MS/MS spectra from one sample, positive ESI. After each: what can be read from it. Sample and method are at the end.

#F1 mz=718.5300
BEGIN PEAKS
579.5215:12
578.5133:22 "C36H68NO4+"
577.5161:100 "C37H69O4+"
576.5062:19 "C33H71NO4P+"
575.5087:34 "C37H67O4+"
418.1246:9
320.1565:7
282.2829:8
265.2537:12 "C18H33O+"
237.2195:7 "C16H29O+"
END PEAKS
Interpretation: Tentative composition C39H77NO8P+. This scan alone may not settle the call. It comes off at 660 s.

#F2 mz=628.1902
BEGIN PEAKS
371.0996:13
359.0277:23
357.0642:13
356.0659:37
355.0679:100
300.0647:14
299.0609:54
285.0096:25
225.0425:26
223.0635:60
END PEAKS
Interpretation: Reads as siloxane background ion. It comes off at 744 s.

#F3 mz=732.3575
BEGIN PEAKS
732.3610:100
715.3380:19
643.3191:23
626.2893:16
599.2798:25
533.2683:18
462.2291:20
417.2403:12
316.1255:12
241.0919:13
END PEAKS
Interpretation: Candidate ion formulas, none certain: C38H54NO13+ 0.09. It comes off at 187 s.

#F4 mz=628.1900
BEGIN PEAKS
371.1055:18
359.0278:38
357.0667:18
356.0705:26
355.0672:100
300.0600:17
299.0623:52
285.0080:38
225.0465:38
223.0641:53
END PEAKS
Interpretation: Reads as siloxane background ion. It comes off at 738 s.

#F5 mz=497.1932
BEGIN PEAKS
276.1070:20 "C11H18NO7+"
204.0887:15
186.0743:23 "C8H12NO4+"
168.0659:20 "C8H10NO3+"
144.0669:21 "C6H10NO3+"
139.0575:9
138.0542:100 "C7H8NO2+"
127.0436:3
126.0546:37 "C6H8NO2+"
98.0641:4
END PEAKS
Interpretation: Likely (NAG)(NAM)-None, CC(=O)NC1C(OC2C(CO)OC(O)C(NC(C)=O)C2OC(C)C(=O)O)OC(CO)C(O)C1O or a close isomer (C19H32N2O13, [M+H]+). It comes off at 398 s.
Possible structures for C19H32N2O13 [M+H]+ (probability): (NAG)(NAM)-None, CC(=O)NC1C(OC2C(CO)OC(O)C(NC(C)=O)C2OC(C)C(=O)O)OC(CO)C(O)C1O 12%; beta-MurNAc-(1->4)-GlcpNAc, CC(=O)NC1C(O)OC(CO)C(OC2OC(CO)C(O)C(OC(C)C(=O)O)C2NC(C)=O)C1O 12%; something else 76%

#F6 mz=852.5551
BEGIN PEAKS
850.3347:5
753.3239:5
551.4945:18
550.4918:50
549.4855:100
419.1329:7
311.2547:5 "C19H35O3+"
304.0807:5
239.2412:8
237.2224:11 "C16H29O+"
END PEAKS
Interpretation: Tentative composition C43H83NO13P+. It comes off at 666 s.

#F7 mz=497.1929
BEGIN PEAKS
276.1093:21 "C11H18NO7+"
265.0832:42
219.0786:17
186.0739:42 "C8H12NO4+"
171.0746:46 "C7H11N2O3+"
168.0661:28 "C8H10NO3+"
150.0577:44
144.0658:26 "C6H10NO3+"
138.0554:100 "C7H8NO2+"
126.0545:91 "C6H8NO2+"
END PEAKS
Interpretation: [M+H]+ of C19H32N2O13; a weak lead is (NAG)(NAM)-None, CC(=O)NC1C(OC2C(CO)OC(O)C(NC(C)=O)C2OC(C)C(=O)O)OC(CO)C(O)C1O or something close to it. This scan alone may not settle the call. It comes off at 409 s.
Possible structures for C19H32N2O13 [M+H]+ (probability): (NAG)(NAM)-None, CC(=O)NC1C(OC2C(CO)OC(O)C(NC(C)=O)C2OC(C)C(=O)O)OC(CO)C(O)C1O 17%; beta-MurNAc-(1->4)-GlcpNAc, CC(=O)NC1C(O)OC(CO)C(OC2OC(CO)C(O)C(OC(C)C(=O)O)C2NC(C)=O)C1O 11%; something else 72%

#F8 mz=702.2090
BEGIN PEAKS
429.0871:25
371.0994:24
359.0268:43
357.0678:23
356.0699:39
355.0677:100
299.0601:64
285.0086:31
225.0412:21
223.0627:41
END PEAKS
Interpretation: Reads as siloxane background ion. It comes off at 773 s.

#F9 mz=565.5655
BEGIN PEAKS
563.4713:8
563.3671:12
477.2156:13
327.3339:30 "C20H43N2O+"
310.3096:60 "C20H40NO+"
309.3313:17
283.2828:37
282.2802:100 "C18H36NO+"
281.2923:12 "C18H37N2+"
179.0678:9
END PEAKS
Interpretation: Tentative composition C36H73N2O2+. It comes off at 689 s.
Possible structures for C36H72N2O2 [M+H]+ (probability): N-[2-(hexadecanoylamino)ethyl]octadecanamide, CCCCCCCCCCCCCCCCCC(=O)NCCNC(=O)CCCCCCCCCCCCCCC 21%; N-[4-(hexadecanoylamino)butyl]hexadecanamide, CCCCCCCCCCCCCCCC(=O)NCCCCNC(=O)CCCCCCCCCCCCCCC 6%; something else 73%

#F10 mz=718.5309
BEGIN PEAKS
579.5181:8 "C33H72O5P+"
578.5230:30
577.5179:100 "C37H69O4+"
576.5072:19 "C33H71NO4P+"
575.5091:29 "C37H67O4+"
418.1314:7
308.2916:6 "C20H38NO+"
247.2402:5 "C18H31+"
239.2350:4 "C16H31O+"
237.2170:8
END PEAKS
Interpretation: C39H77NO8P+; most likely C39H76NO8P as [M+H]+. No structure assigned. It comes off at 662 s.

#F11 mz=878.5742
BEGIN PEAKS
577.5051:14
576.5134:27
575.5046:100 "C37H67O4+"
569.3077:7 "C26H50O11P+"
370.0965:6
304.0692:8 "C11H14NO9+"
293.1253:6 "C12H21O8+"
220.0396:16
188.0913:7 "C8H14NO4+"
152.0701:12 "C8H10NO2+"
END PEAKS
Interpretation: Tentative composition C45H85NO13P+. It comes off at 671 s.
Possible structures for C45H84NO13P [M+H]+ (probability): CCCCCC=CCC=CCCCCCCCC(=O)OC(COC(=O)CCCCCCCCCCCCCCC)COP(=O)(O)OCCNCC1(O)OCC(O)C(O)C1O 14%; CCCCCC=CCC=CCCCCCCCC(=O)OC(COC(=O)CCCCCCCCCCCCCCC)COP(=O)(O)OCCNC1OC(CO)C(O)C(O)C1O 5%; something else 81%

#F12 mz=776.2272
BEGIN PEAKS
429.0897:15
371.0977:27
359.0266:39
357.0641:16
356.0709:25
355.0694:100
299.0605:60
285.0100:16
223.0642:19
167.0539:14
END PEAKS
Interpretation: Reads as siloxane background ion. It comes off at 762 s.

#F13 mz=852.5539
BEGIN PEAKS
768.5092:8
551.4913:16
550.4877:36
549.4861:100
311.2650:6
238.2219:5
237.2209:4 "C16H29O+"
220.0357:5 "C7H11NO5P+"
167.0598:5
95.0872:6 "C7H11+"
END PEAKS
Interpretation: A weak lead: PI 34:2, C43H79O13P, [M+NH4]+. This scan alone may not settle the call. It comes off at 685 s.

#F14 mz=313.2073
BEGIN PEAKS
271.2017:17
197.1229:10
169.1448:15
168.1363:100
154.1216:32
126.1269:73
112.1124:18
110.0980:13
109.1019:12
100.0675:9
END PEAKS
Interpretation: Low-mass fragments fit 126.1269 C8H16N+, 112.1124 C7H14N+, 110.0980 C7H12N+, 109.1019 C8H13+. It comes off at 616 s.

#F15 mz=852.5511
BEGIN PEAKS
768.5231:10
551.5167:7
550.4927:65 "C31H69NO4P+"
549.4912:100 "C35H65O4+"
311.2602:7 "C19H35O3+"
268.0559:6 "C8H15NO7P+"
227.1743:6
220.0351:20 "C7H11NO5P+"
188.0967:8
123.1137:6
END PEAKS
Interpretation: Tentative composition C43H83NO13P+. This scan alone may not settle the call. It comes off at 678 s.

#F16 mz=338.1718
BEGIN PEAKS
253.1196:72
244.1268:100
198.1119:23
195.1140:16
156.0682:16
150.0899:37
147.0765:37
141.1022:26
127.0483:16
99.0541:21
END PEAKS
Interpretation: Candidate ion formulas, none certain: C16H24N3O5+ 0.13. It comes off at 165 s.

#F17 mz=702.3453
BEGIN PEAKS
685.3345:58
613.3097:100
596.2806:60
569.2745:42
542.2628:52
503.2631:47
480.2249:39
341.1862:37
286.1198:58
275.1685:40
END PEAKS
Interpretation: Candidate ion formulas, none certain: C44H48NO7+ 0.56; C32H52N3O14+ 0.25. If right, neutral C44H47NO7, [M+H]+. Assuming C44H48NO7+: main product ions: 613.3097 C38H45O7+, 596.2806 C40H38NO4+, 569.2745 C39H37O4+, 503.2631 C35H35O3+, 341.1862 C25H25O+. It comes off at 180 s.

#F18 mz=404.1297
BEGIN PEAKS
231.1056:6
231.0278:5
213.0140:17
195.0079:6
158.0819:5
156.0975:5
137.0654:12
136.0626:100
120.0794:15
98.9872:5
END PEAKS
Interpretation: Candidate ion formulas, none certain: C19H22N3O5S+ 0.18. It comes off at 584 s.

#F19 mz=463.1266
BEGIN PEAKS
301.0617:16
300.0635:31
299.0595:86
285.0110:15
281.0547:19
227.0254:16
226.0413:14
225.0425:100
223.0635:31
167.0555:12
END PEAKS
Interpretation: No annotation. It comes off at 699 s.

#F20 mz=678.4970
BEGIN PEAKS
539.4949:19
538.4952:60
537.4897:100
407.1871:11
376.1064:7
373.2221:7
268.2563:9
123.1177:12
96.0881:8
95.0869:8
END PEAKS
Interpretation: Low-mass fragments fit 123.1177 C9H15+, 95.0869 C7H11+. It comes off at 667 s.

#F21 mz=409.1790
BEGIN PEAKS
373.1576:26 "C16H25N2O8+ (loss of 2 H2O)"
355.1456:10
326.1404:24
325.1394:100 "C15H21N2O6+ (loss of CH8O4)"
216.1226:21 "C10H18NO4+"
216.0827:10
198.1109:10 "C10H16NO3+"
164.1043:13
150.0916:33 "C9H12NO+"
127.0418:12
END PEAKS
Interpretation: Tentative composition C16H29N2O10+. This scan alone may not settle the call. It comes off at 192 s.

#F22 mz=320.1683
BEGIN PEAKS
320.1710:28 "C15H22N5O3+ (precursor)"
262.1273:14
261.1212:100 "C14H17N2O3+ (loss of CH5N3)"
260.1350:8
234.1353:10
233.1302:31 "C13H17N2O2+ (loss of C2H5N3O)"
216.1005:13
163.0896:7
136.0736:19
107.0495:7 "C7H7O+"
END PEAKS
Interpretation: [M+H]+ of C15H21N5O3; a weak lead is N=C(N)NCCCC1NC(=O)C(Cc2ccc(O)cc2)NC1=O or something close to it. This scan alone may not settle the call. It comes off at 375 s.
Possible structures for C15H21N5O3 [M+H]+ (probability): N=C(N)NCCCC1NC(=O)C(Cc2ccc(O)cc2)NC1=O 55%; something else 45%

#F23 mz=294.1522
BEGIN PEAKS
276.1397:20
275.1376:22
258.1304:18
248.1458:11
247.1471:14
231.1390:18
230.1375:100 "C11H20NO4+ (loss of CH2O2 + H2O)"
183.0244:10
112.0411:17 "C5H6NO2+"
110.0603:14 "C6H8NO+"
END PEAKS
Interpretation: C12H24NO7+; most likely C12H23NO7 as [M+H]+. No structure assigned. This scan alone may not settle the call. It comes off at 357 s.

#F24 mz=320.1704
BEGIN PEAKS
320.1707:26 "C15H22N5O3+ (precursor)"
303.1418:12 "C15H19N4O3+ (loss of NH3)"
267.1301:7
262.1247:17
261.1229:100 "C14H17N2O3+ (loss of CH5N3)"
233.1305:34 "C13H17N2O2+ (loss of C2H5N3O)"
216.1024:13 "C13H14NO2+"
188.1103:7
172.9541:5
136.0751:14 "C8H10NO+"
END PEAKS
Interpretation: [M+H]+ of C15H21N5O3; a weak lead is N=C(N)NCCCC1NC(=O)C(Cc2ccc(O)cc2)NC1=O or something close to it. It comes off at 393 s.
Possible structures for C15H21N5O3 [M+H]+ (probability): N=C(N)NCCCC1NC(=O)C(Cc2ccc(O)cc2)NC1=O 63%; something else 37%

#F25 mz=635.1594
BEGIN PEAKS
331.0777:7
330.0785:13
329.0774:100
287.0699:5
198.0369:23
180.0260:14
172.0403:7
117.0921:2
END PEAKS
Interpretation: Candidate ion formulas, none certain: C24H31N2O18+ 0.08. It comes off at 760 s.

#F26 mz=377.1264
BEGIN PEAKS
245.0770:17 "C9H13N2O6+"
227.0641:19
217.0818:100 "C8H13N2O5+"
199.0701:19 "C8H11N2O4+"
182.0450:37 "C8H8NO4+"
172.0599:18 "C7H10NO4+"
154.0530:15
133.0623:51 "C4H9N2O3+"
129.1017:14 "C6H13N2O+"
102.0545:32 "C4H8NO2+"
END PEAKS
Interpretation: [M+H]+ of C13H20N4O9; a weak lead is Asp-Glu-Asn, NC(=O)CC(NC(=O)C(CCC(=O)O)NC(=O)C(N)CC(=O)O)C(=O)O or something close to it. This scan alone may not settle the call. It comes off at 151 s.
Possible structures for C13H20N4O9 [M+H]+ (probability): Asp-Glu-Asn, NC(=O)CC(NC(=O)C(CCC(=O)O)NC(=O)C(N)CC(=O)O)C(=O)O 57%; something else 43%

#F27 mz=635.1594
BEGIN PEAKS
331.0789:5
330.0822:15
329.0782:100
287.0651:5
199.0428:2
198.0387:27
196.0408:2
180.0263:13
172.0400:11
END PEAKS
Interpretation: Candidate ion formulas, none certain: C24H31N2O18+ 0.10. It comes off at 758 s.

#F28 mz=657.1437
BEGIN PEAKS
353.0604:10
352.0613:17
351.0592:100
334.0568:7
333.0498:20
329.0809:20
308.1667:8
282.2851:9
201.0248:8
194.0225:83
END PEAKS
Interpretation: Candidate ion formulas, none certain: C24H34O19P+ 0.15. It comes off at 759 s.

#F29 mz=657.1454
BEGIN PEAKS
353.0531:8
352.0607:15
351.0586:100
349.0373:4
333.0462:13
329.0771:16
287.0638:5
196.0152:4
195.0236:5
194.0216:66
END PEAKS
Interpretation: Candidate ion formulas, none certain: C29H30NaO16+ 0.09. It comes off at 775 s.

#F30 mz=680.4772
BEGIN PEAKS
664.4517:38 "C41H63NO4P+ (loss of CH4)"
663.4561:40 "C42H64O4P+ (loss of NH3)"
608.4061:29
607.3892:96 "C38H56O4P+ (loss of C4H11N)"
552.3306:33
551.3293:100 "C34H48O4P+"
496.2671:34 "C29H39NO4P+"
495.2694:100 "C30H40O4P+"
373.0471:66
329.0844:26
END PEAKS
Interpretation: Tentative composition C42H67NO4P+. This scan alone may not settle the call. It comes off at 762 s.

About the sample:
Source given for the study: Colostethus panamansis
Acquired on: maXis
Run details: setting: ventral skin; extract: ethyl acetate; medium: R2A broth
Data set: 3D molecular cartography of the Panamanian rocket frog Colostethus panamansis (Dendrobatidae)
